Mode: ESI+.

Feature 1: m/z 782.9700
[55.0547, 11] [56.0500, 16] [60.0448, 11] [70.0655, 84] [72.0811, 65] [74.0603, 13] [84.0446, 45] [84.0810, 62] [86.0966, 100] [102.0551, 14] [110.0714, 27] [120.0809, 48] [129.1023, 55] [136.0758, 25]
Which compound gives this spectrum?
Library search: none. No formula scored well. Low-mass fragments fit 136.0758 C8H10NO+, 129.1023 C6H13N2O+, 120.0809 C8H10N+, 110.0714 C5H8N3+, 102.0551 C4H8NO2+, 86.0966 C5H12N+, 84.0810 C5H10N+, 84.0446 C4H6NO+, 74.0603 C3H8NO+, 72.0811 C4H10N+, 70.0655 C4H8N+, 60.0448 C2H6NO+, 56.0500 C3H6N+, 55.0547 C4H7+. Observed at 4.3 min.

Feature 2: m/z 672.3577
[70.0655, 100](C4H8N+) [72.0811, 19](C4H10N+) [84.0447, 17](C4H6NO+) [84.0809, 24](C5H10N+) [86.0965, 33](C5H12N+) [101.0709, 5](C4H9N2O+) [102.0551, 5](C4H8NO2+) [110.0713, 18](C5H8N3+) [127.0867, 6](C6H11N2O+) [129.1025, 21](C6H13N2O+) [130.0496, 5](C5H8NO3+) [155.0822, 30](C7H11N2O2+) [226.1190, 46](C10H16N3O3+) [444.2460, 23]
Identity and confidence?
Best ion formula, uncertain: C29H50N7O11+. Observed at 2.8 min.

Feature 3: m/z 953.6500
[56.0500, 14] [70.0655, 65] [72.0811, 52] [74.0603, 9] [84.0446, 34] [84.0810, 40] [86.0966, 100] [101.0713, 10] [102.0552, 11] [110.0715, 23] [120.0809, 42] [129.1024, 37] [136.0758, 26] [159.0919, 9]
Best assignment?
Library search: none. No formula scored well. Low-mass fragments fit 159.0919 C10H11N2+, 136.0758 C8H10NO+, 129.1024 C6H13N2O+, 120.0809 C8H10N+, 110.0715 C5H8N3+, 102.0552 C4H8NO2+, 101.0713 C4H9N2O+, 86.0966 C5H12N+, 84.0810 C5H10N+, 84.0446 C4H6NO+, 74.0603 C3H8NO+, 72.0811 C4H10N+, 70.0655 C4H8N+, 56.0500 C3H6N+. Observed at 5.3 min.

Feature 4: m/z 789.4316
[70.0655, 100](C4H8N+) [72.0811, 33](C4H10N+) [84.0445, 10](C4H6NO+) [84.0810, 23](C5H10N+) [86.0965, 68](C5H12N+) [101.0713, 8](C4H9N2O+) [102.0552, 9](C4H8NO2+) [110.0713, 11](C5H8N3+) [120.0806, 8](C8H10N+) [129.1020, 24](C6H13N2O+) [203.0664, 6](C7H11N2O5+) [262.7595, 7] [310.0079, 6] [646.1049, 8]
Best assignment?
Best ion formula, uncertain: C33H61N10O10S+. A better scan would help confirm this. Observed at 3.1 min.

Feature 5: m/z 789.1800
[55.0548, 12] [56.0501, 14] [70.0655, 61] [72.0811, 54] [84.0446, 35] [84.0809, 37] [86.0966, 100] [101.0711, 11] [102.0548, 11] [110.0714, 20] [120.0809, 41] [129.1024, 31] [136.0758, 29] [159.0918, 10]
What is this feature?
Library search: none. No formula scored well. Low-mass fragments fit 159.0918 C10H11N2+, 136.0758 C8H10NO+, 129.1024 C6H13N2O+, 120.0809 C8H10N+, 110.0714 C5H8N3+, 102.0548 C4H8NO2+, 101.0711 C4H9N2O+, 86.0966 C5H12N+, 84.0809 C5H10N+, 84.0446 C4H6NO+, 72.0811 C4H10N+, 70.0655 C4H8N+, 56.0501 C3H6N+, 55.0548 C4H7+. Observed at 5.3 min.

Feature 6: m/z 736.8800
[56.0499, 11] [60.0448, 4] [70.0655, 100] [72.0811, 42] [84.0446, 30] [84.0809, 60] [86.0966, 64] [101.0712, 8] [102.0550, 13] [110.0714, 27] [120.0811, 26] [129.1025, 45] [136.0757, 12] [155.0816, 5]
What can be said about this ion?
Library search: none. No formula scored well. Low-mass fragments fit 136.0757 C8H10NO+, 129.1025 C6H13N2O+, 120.0811 C8H10N+, 110.0714 C5H8N3+, 102.0550 C4H8NO2+, 101.0712 C4H9N2O+, 86.0966 C5H12N+, 84.0809 C5H10N+, 84.0446 C4H6NO+, 72.0811 C4H10N+, 70.0655 C4H8N+, 56.0499 C3H6N+. Observed at 3.6 min.

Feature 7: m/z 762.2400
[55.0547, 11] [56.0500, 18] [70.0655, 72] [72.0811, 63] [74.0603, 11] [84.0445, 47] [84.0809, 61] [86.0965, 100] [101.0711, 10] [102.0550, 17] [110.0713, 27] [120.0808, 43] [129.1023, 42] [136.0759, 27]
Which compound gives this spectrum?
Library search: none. No formula scored well. Low-mass fragments fit 136.0759 C8H10NO+, 129.1023 C6H13N2O+, 120.0808 C8H10N+, 110.0713 C5H8N3+, 102.0550 C4H8NO2+, 101.0711 C4H9N2O+, 86.0965 C5H12N+, 84.0809 C5H10N+, 84.0445 C4H6NO+, 74.0603 C3H8NO+, 72.0811 C4H10N+, 70.0655 C4H8N+, 56.0500 C3H6N+, 55.0547 C4H7+. Observed at 4.5 min.

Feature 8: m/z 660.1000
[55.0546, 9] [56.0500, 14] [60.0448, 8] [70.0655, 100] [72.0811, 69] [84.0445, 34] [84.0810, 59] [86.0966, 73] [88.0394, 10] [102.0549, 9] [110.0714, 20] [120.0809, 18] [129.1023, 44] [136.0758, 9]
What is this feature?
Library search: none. Tentative formulas, best first: C20H26N3O22+ (97% of fragment height). Low-mass fragments fit 136.0758 C8H10NO+, 129.1023 C6H13N2O+, 120.0809 C8H10N+, 110.0714 C5H8N3+, 102.0549 C4H8NO2+, 88.0394 C3H6NO2+, 86.0966 C5H12N+, 84.0810 C5H10N+, 84.0445 C4H6NO+, 72.0811 C4H10N+, 70.0655 C4H8N+, 60.0448 C2H6NO+, 56.0500 C3H6N+, 55.0546 C4H7+. Observed at 3.6 min.

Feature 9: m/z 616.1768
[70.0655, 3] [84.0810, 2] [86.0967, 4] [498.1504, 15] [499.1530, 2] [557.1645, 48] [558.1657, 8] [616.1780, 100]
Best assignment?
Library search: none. No formula scored well. Low-mass fragments fit 86.0967 C5H12N+, 70.0655 C4H8N+. Observed at 5.3 min.

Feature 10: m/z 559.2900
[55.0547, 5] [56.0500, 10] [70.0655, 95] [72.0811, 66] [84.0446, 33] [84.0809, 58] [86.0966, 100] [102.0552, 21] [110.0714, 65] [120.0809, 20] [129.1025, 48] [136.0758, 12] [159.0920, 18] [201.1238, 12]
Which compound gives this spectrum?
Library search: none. No formula scored well. Low-mass fragments fit 159.0920 C10H11N2+, 136.0758 C8H10NO+, 129.1025 C6H13N2O+, 120.0809 C8H10N+, 110.0714 C5H8N3+, 102.0552 C4H8NO2+, 86.0966 C5H12N+, 84.0809 C5H10N+, 84.0446 C4H6NO+, 72.0811 C4H10N+, 70.0655 C4H8N+, 56.0500 C3H6N+, 55.0547 C4H7+. Observed at 3.3 min.

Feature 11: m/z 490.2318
[60.0448, 19](C2H6NO+) [70.0655, 100](C4H8N+) [72.0811, 50](C4H10N+) [84.0446, 40](C4H6NO+) [84.0809, 68](C5H10N+) [86.0966, 84](C5H12N+) [102.0552, 28](C4H8NO2+) [110.0714, 23](C5H8N3+) [120.0811, 17](C8H10N+) [129.1024, 58](C6H13N2O+) [199.0369, 19](C10H8NaO3+) [201.1241, 13](C9H17N2O3+) [314.1832, 14](C16H25N3NaO2+ (C10H8O3 lost)) [490.2319, 93](precursor)
Annotation?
[M+Na]+ of C26H33N3O5; a weak lead is COc1cc(C=CC(=O)N(CCCCN)CCCNC(=O)C=Cc2ccc(O)cc2)ccc1O or something close to it. Another ion of the same compound would help confirm this. Observed at 2.9 min.

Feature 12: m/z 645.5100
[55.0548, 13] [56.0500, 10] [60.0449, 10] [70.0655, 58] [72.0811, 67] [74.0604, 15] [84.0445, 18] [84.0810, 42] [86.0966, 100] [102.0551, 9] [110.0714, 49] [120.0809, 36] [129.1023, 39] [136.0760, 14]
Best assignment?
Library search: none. No formula scored well. Low-mass fragments fit 136.0760 C8H10NO+, 129.1023 C6H13N2O+, 120.0809 C8H10N+, 110.0714 C5H8N3+, 102.0551 C4H8NO2+, 86.0966 C5H12N+, 84.0810 C5H10N+, 84.0445 C4H6NO+, 74.0604 C3H8NO+, 72.0811 C4H10N+, 70.0655 C4H8N+, 60.0449 C2H6NO+, 56.0500 C3H6N+, 55.0548 C4H7+. Observed at 4.4 min.

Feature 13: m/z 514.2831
[70.0655, 12](C4H8N+) [84.0810, 11](C5H10N+) [86.0965, 18](C5H12N+) [126.0221, 67](C2H8NO3S+) [199.1478, 15](C15H19+) [209.1330, 17](C16H17+) [227.1438, 23](C16H19O+) [235.1480, 18](C18H19+) [253.1583, 18](C18H21O+) [317.2263, 35](C24H29+ (C2H15NO7S lost)) [335.2368, 100](C24H31O+ (C2H13NO6S lost)) [353.2476, 31](C24H33O2+ (C2H11NO5S lost)) [460.2491, 25](C23H40O7S+•) [478.2624, 27](C26H40NO5S+ (2 H2O lost))
What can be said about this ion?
Tentatively 7-oxo-taurodeoxycholate, CC(CCC(=O)NCCS(=O)(=O)O)C1CCC2C3C(=O)CC4CC(O)CCC4(C)C3CC(O)C12C (C26H43NO7S, [M+H]+). Likely class: Steroids and steroid derivatives. Observed at 3.9 min.
Chance of each structure for C26H43NO7S [M+H]+: 7-oxo-taurodeoxycholate, CC(CCC(=O)NCCS(=O)(=O)O)C1CCC2C3C(=O)CC4CC(O)CCC4(C)C3CC(O)C12C: 0.54; other: 0.46

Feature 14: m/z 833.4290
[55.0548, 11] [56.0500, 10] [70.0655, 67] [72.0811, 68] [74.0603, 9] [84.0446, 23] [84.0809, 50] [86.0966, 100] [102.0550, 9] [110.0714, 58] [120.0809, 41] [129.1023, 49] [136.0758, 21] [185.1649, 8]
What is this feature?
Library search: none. No formula scored well. Low-mass fragments fit 136.0758 C8H10NO+, 129.1023 C6H13N2O+, 120.0809 C8H10N+, 110.0714 C5H8N3+, 102.0550 C4H8NO2+, 86.0966 C5H12N+, 84.0809 C5H10N+, 84.0446 C4H6NO+, 74.0603 C3H8NO+, 72.0811 C4H10N+, 70.0655 C4H8N+, 56.0500 C3H6N+, 55.0548 C4H7+. Observed at 4.4 min.

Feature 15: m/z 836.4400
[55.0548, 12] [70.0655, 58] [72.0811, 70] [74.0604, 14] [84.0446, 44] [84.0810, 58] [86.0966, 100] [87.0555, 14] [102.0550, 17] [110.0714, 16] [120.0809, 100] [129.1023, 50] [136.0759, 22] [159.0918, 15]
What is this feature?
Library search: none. No formula scored well. Low-mass fragments fit 159.0918 C10H11N2+, 136.0759 C8H10NO+, 129.1023 C6H13N2O+, 120.0809 C8H10N+, 110.0714 C5H8N3+, 102.0550 C4H8NO2+, 87.0555 C3H7N2O+, 86.0966 C5H12N+, 84.0810 C5H10N+, 84.0446 C4H6NO+, 74.0604 C3H8NO+, 72.0811 C4H10N+, 70.0655 C4H8N+, 55.0548 C4H7+. Observed at 4.2 min.

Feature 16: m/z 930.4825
[70.0655, 56](C4H8N+) [72.0810, 26](C4H10N+) [84.0446, 21](C4H6NO+) [84.0809, 11](C5H10N+) [86.0965, 100](C5H12N+) [102.0551, 19](C4H8NO2+) [110.0714, 6](C5H8N3+) [129.1023, 9](C6H13N2O+) [185.1285, 9](C9H17N2O2+) [185.1643, 7](C10H21N2O+) [344.1470, 9] [373.1389, 7](C19H21N2O6+) [470.9259, 7] [486.2174, 9]
Identity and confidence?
Best ion formula, uncertain: C40H68N9O16+. Observed at 3.3 min.

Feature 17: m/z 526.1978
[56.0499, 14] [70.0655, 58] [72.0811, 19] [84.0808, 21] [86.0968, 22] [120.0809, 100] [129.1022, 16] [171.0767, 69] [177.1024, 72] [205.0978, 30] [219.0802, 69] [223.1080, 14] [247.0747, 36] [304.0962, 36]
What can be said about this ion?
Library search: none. Tentative formulas, best first: C30H28N3O6+ (98% of fragment height). Low-mass fragments fit 171.0767 C7H11N2O3+, 129.1022 C6H13N2O+, 120.0809 C8H10N+, 86.0968 C5H12N+, 84.0808 C5H10N+, 72.0811 C4H10N+, 70.0655 C4H8N+, 56.0499 C3H6N+. Observed at 2.6 min.

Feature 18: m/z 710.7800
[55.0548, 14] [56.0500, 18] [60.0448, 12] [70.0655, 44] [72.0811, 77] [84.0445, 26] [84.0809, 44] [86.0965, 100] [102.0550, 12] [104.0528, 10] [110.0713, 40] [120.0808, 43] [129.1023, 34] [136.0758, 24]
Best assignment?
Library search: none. No formula scored well. Low-mass fragments fit 136.0758 C8H10NO+, 129.1023 C6H13N2O+, 120.0808 C8H10N+, 110.0713 C5H8N3+, 102.0550 C4H8NO2+, 86.0965 C5H12N+, 84.0809 C5H10N+, 84.0445 C4H6NO+, 72.0811 C4H10N+, 70.0655 C4H8N+, 60.0448 C2H6NO+, 56.0500 C3H6N+, 55.0548 C4H7+. Observed at 4.7 min.

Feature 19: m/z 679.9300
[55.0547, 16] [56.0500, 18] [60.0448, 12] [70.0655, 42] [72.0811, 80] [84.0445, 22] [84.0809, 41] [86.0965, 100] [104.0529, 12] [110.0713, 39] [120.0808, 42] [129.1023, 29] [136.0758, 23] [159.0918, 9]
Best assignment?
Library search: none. No formula scored well. Low-mass fragments fit 159.0918 C10H11N2+, 136.0758 C8H10NO+, 129.1023 C6H13N2O+, 120.0808 C8H10N+, 110.0713 C5H8N3+, 86.0965 C5H12N+, 84.0809 C5H10N+, 84.0445 C4H6NO+, 72.0811 C4H10N+, 70.0655 C4H8N+, 60.0448 C2H6NO+, 56.0500 C3H6N+, 55.0547 C4H7+. Observed at 4.7 min.

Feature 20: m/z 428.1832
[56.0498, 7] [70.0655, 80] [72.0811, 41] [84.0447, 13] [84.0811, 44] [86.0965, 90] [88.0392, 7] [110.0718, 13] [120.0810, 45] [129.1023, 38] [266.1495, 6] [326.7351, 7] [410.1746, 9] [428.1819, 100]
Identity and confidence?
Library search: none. Tentative formulas, best first: C23H22N7O2+ (84% of fragment height); C22H26N3O6+ (80% of fragment height). Low-mass fragments fit 129.1023 C6H13N2O+, 120.0810 C8H10N+, 88.0392 C3H6NO2+, 86.0965 C5H12N+, 84.0811 C5H10N+, 84.0447 C4H6NO+, 72.0811 C4H10N+, 70.0655 C4H8N+, 56.0498 C3H6N+. Observed at 3.2 min.

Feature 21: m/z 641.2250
[56.0501, 21](C3H6N+) [70.0655, 20](C4H8N+) [86.0964, 11](C5H12N+) [88.0393, 10](C3H6NO2+) [104.0529, 100](C4H10NS+) [120.0809, 54](C8H10N+) [129.1026, 9](C6H13N2O+) [177.1026, 31](C10H13N2O+) [185.0560, 16](C7H9N2O4+) [205.0974, 18](C11H13N2O2+) [223.1083, 12](C11H15N2O3+) [231.0611, 17](C8H11N2O6+) [332.0909, 12] [419.1219, 12]
Annotation?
Likely formula C26H36N6O11S ([M+H]+, ion C26H37N6O11S+). Observed at 2.7 min.
Chance of each structure for C26H36N6O11S [M+H]+: CSCCC(NC(=O)C(CC(=O)O)NC(=O)C(N)CC(=O)O)C(=O)NCC(=O)NC(Cc1ccccc1)C(=O)NCC(=O)O (in silico): 0.17; other: 0.83

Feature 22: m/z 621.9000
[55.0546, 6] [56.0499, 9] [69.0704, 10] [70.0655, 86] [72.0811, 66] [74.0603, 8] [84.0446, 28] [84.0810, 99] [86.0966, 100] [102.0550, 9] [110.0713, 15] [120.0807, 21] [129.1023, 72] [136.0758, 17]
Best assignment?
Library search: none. No formula scored well. Low-mass fragments fit 136.0758 C8H10NO+, 129.1023 C6H13N2O+, 120.0807 C8H10N+, 110.0713 C5H8N3+, 102.0550 C4H8NO2+, 86.0966 C5H12N+, 84.0810 C5H10N+, 84.0446 C4H6NO+, 74.0603 C3H8NO+, 72.0811 C4H10N+, 70.0655 C4H8N+, 69.0704 C5H9+, 56.0499 C3H6N+, 55.0546 C4H7+. Observed at 3.5 min.

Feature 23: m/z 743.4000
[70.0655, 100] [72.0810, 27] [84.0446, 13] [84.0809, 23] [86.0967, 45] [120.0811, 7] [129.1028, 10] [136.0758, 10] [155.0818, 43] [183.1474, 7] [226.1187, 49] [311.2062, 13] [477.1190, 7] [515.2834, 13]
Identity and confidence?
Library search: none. No formula scored well. Low-mass fragments fit 155.0818 C7H11N2O2+, 136.0758 C8H10NO+, 129.1028 C6H13N2O+, 120.0811 C8H10N+, 86.0967 C5H12N+, 84.0809 C5H10N+, 84.0446 C4H6NO+, 72.0810 C4H10N+, 70.0655 C4H8N+. Observed at 2.9 min.

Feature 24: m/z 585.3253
[70.0655, 100](C4H8N+) [72.0811, 18](C4H10N+) [84.0445, 9](C4H6NO+) [84.0808, 10](C5H10N+) [86.0965, 28](C5H12N+) [127.0868, 11](C6H11N2O+) [129.1024, 10](C6H13N2O+) [132.1020, 12](C6H14NO2+) [155.0816, 57](C7H11N2O2+) [198.1236, 7](C9H16N3O2+) [201.1229, 13](C9H17N2O3+) [203.1391, 8](C9H19N2O3+) [226.1191, 42](C10H16N3O3+) [357.2136, 57]
Which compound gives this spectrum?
Likely formula C26H44N6O9 ([M+H]+, ion C26H45N6O9+). Observed at 3.0 min.

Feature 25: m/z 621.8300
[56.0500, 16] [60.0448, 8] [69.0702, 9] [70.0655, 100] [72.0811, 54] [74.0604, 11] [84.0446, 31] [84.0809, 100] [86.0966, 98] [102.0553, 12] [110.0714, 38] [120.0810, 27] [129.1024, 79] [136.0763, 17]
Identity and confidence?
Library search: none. No formula scored well. Low-mass fragments fit 136.0763 C8H10NO+, 129.1024 C6H13N2O+, 120.0810 C8H10N+, 110.0714 C5H8N3+, 102.0553 C4H8NO2+, 86.0966 C5H12N+, 84.0809 C5H10N+, 84.0446 C4H6NO+, 74.0604 C3H8NO+, 72.0811 C4H10N+, 70.0655 C4H8N+, 69.0702 C5H9+, 60.0448 C2H6NO+, 56.0500 C3H6N+. Observed at 3.6 min.

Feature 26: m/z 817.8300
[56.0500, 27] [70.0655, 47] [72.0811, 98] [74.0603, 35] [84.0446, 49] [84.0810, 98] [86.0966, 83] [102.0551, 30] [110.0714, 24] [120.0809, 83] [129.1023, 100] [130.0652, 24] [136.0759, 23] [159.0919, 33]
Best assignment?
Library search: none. No formula scored well. Low-mass fragments fit 159.0919 C10H11N2+, 136.0759 C8H10NO+, 130.0652 C9H8N+, 129.1023 C6H13N2O+, 120.0809 C8H10N+, 110.0714 C5H8N3+, 102.0551 C4H8NO2+, 86.0966 C5H12N+, 84.0810 C5H10N+, 84.0446 C4H6NO+, 74.0603 C3H8NO+, 72.0811 C4H10N+, 70.0655 C4H8N+, 56.0500 C3H6N+. Observed at 3.9 min.

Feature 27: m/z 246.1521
[58.9955, 17](C2H3S+ (C10H21NO2 lost)) [67.0546, 29](C5H7+ (C7H17NO2S lost)) [69.0702, 37](C5H9+ (C7H15NO2S lost)) [76.0218, 20](C2H6NS+ (C10H18O2 lost)) [81.0701, 57](C6H9+ (C6H15NO2S lost)) [83.0857, 19](C6H11+ (C6H13NO2S lost)) [86.9900, 18](C3H3OS+ (C9H21NO lost)) [87.0264, 48](C4H7S+ (C8H17NO2 lost)) [101.0421, 23](C5H9S+ (C7H15NO2 lost)) [105.0006, 14](C3H5O2S+ (C9H19N lost)) [142.1592, 100](C9H20N+ (C3H4O2S lost)) [200.1468, 45](C11H22NS+ (CH2O2 lost)) [229.1259, 96](C12H21O2S+ (NH3 lost)) [246.1524, 85](precursor)
What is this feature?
[M+H]+ of C12H23NO2S, probably 2-octyl-1,3-thiazolidine-4-carboxylic acid, CCCCCCCCC1NC(C(=O)O)CS1. Likely class: Carboxylic acids and derivatives. Observed at 4.3 min.
Chance of each structure for C12H23NO2S [M+H]+: 2-octyl-1,3-thiazolidine-4-carboxylic acid, CCCCCCCCC1NC(C(=O)O)CS1: 0.70; other: 0.30

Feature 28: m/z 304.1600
[81.0701, 9](C6H9+) [97.0110, 24](C5H5S+) [121.1012, 8](C9H13+ (C5H13NO4S lost)) [135.1169, 9](C10H15+ (C4H11NO4S lost)) [182.1542, 37](C11H20NO+ (C3H6O3S lost)) [204.1392, 6](C13H18NO+ (CH8O3S lost)) [223.1163, 13](C13H19OS+ (CH7NO3 lost)) [240.1426, 47](C13H22NOS+ (CH2O2 + H2O lost)) [258.1529, 41](C13H24NO2S+ (CH2O2 lost)) [286.1476, 30](C14H24NO3S+ (H2O lost)) [304.1581, 100](precursor)
Identity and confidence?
Likely formula C14H25NO4S ([M+H]+, ion C14H26NO4S+). Observed at 3.5 min.

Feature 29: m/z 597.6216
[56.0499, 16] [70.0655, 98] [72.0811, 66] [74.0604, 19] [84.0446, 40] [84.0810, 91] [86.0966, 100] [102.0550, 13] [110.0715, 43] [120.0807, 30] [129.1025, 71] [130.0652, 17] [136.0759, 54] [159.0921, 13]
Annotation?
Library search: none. No formula scored well. Low-mass fragments fit 159.0921 C10H11N2+, 136.0759 C8H10NO+, 130.0652 C9H8N+, 129.1025 C6H13N2O+, 120.0807 C8H10N+, 110.0715 C5H8N3+, 102.0550 C4H8NO2+, 86.0966 C5H12N+, 84.0810 C5H10N+, 84.0446 C4H6NO+, 74.0604 C3H8NO+, 72.0811 C4H10N+, 70.0655 C4H8N+, 56.0499 C3H6N+. Observed at 3.6 min.

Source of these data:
Sample origin: Mus musculus
Instrument: Q Exactive
This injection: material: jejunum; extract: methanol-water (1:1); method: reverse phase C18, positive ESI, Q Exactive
Study: ABX 3D Mouse Plates 1-16
Keywords: 3DMouse
